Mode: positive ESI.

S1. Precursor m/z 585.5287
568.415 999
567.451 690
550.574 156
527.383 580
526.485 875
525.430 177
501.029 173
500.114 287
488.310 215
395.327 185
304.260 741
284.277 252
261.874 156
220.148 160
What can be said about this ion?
Best ion formula, uncertain: C36H70N2NaO2+. This ion alone may not settle the call. tR 1469 s.

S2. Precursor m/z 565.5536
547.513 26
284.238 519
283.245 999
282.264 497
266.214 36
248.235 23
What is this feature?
Best ion formula, uncertain: C36H71N2O2+. What was isolated is the M+2 isotope of that ion. tR 1470 s.

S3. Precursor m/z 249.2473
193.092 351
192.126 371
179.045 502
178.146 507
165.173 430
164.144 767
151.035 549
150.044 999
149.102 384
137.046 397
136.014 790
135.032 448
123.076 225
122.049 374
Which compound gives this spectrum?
Unassigned. tR 1483 s.

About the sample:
Sample origin: Homo sapiens
Acquired on: LTQ Orbitrap Velos
Preparation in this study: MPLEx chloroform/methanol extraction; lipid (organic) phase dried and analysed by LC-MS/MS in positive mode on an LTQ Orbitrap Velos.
Material: Calu-3 2B4 cells
Method: lipidomics, positive mode
Time: 3 hours
Treatment: MERS-CoV expressing RFP infection
Project: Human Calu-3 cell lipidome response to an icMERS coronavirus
